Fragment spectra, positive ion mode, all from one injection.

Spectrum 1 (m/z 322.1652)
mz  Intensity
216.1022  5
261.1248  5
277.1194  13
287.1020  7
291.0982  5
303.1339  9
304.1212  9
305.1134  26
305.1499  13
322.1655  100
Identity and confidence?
Ion formula probably C17H24NO5+. This scan alone may not settle the call. RT 3.4 min.

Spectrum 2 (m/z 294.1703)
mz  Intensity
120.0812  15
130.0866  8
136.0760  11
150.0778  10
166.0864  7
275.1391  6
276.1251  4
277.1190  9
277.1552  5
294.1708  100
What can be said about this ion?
Assigned ions: 166.0864 C9H12NO2+, 136.0760 C8H10NO+, 130.0866 C6H12NO2+, 120.0812 C8H10N+. Ion formula probably C16H24NO4+. RT 3.5 min.

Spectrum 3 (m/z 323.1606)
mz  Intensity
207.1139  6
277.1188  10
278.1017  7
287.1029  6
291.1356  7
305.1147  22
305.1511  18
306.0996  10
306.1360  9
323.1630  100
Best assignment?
Ion formula probably C16H23N2O5+. This scan alone may not settle the call. RT 3.5 min.

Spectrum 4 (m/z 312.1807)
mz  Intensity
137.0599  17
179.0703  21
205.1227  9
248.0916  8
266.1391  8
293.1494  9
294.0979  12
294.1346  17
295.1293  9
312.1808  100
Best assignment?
Fragments: 179.0703 C10H11O3+, 137.0599 C8H9O2+. Ion formula probably C16H26NO5+. RT 3.5 min.

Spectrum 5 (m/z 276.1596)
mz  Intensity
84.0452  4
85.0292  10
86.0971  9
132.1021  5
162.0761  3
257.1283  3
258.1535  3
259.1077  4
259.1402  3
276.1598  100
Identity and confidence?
Assigned ions: 132.1021 C6H14NO2+, 86.0971 C5H12N+, 85.0292 C4H5O2+. C16H22NO3+; most likely C16H21NO3 as [M+H]+. No structure assigned. RT 3.5 min.

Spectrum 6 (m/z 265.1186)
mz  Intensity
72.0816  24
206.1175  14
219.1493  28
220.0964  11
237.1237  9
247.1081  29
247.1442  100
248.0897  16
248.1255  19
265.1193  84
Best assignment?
Fragments: 247.1081 C13H15N2O3+, 237.1237 C12H17N2O3+, 220.0964 C12H14NO3+, 206.1175 C12H16NO2+, 72.0816 C4H10N+. The ion is C13H17N2O4+. RT 3.5 min.

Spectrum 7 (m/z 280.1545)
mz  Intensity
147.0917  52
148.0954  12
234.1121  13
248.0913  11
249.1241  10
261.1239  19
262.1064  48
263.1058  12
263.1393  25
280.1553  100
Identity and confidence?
Ion formula probably C15H22NO4+. RT 3.5 min.

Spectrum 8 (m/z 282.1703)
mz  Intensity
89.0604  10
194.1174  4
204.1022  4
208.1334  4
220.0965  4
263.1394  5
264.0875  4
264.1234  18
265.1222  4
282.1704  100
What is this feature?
Fragments: 220.0965 C12H14NO3+, 204.1022 C12H14NO2+, 194.1174 C11H16NO2+. C15H24NO4+; most likely C15H23NO4 as [M+H]+. No structure assigned. RT 3.5 min.

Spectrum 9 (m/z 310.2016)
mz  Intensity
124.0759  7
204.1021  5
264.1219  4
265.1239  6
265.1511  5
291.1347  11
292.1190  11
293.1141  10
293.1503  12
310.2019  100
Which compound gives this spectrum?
Ion formula probably C17H28NO4+. This scan alone may not settle the call. RT 3.5 min.

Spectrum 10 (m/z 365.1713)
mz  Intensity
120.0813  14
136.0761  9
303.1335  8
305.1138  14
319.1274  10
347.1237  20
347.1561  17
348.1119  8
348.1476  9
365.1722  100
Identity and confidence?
The ion is C18H25N2O6+. This scan alone may not settle the call. RT 3.5 min.

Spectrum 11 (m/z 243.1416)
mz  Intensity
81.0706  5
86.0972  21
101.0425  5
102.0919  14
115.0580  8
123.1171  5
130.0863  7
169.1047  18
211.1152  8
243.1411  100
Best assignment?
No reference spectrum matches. No confident formula. Losses from the precursor: CH4O to 211.1152. Low-mass fragments fit 123.1171 C9H15+, 102.0919 C5H12NO+, 86.0972 C5H12N+, 81.0706 C6H9+. Often a marker: 86.0972 (leucine or isoleucine immonium); isomers are possible. RT 3.5 min.

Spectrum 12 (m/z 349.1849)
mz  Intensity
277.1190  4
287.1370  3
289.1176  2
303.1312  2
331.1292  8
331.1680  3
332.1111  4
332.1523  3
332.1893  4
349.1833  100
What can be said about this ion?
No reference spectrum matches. No confident formula. RT 3.5 min.

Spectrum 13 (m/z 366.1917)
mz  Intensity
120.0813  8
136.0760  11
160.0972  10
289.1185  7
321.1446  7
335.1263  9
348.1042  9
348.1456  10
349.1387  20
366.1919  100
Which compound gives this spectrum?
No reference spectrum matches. No confident formula. Low-mass fragments fit 120.0813 C8H10N+. Often a marker: 120.0813 (phenylalanine immonium); isomers are possible. RT 3.5 min.

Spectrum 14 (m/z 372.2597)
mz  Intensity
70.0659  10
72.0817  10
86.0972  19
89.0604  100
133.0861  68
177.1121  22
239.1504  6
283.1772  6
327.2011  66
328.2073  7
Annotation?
Peaks explained: 327.2011 C14H31O8+, 89.0604 C4H9O2+. C16H38NO8+; most likely C16H34O8 as [M+NH4]+. No structure assigned. Class: Organooxygen compounds. RT 3.5 min.
Chance of each structure for C16H34O8 [M+NH4]+: CCOCCOCCOCCOCCOCCOCCOCCO 0.30; CCC(O)COCCOCCOCCOCCOCCOCCO 0.05; none of these 0.65

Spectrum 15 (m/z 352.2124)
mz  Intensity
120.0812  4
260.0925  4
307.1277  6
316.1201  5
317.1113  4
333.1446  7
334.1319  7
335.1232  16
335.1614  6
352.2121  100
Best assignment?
Ion formula probably C19H30NO5+. Another ion of the same compound would help confirm this. RT 3.5 min.

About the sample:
Source given for the study: environmental samples
Extract: PPL solid-phase extraction
Method: laboratory 12
Material: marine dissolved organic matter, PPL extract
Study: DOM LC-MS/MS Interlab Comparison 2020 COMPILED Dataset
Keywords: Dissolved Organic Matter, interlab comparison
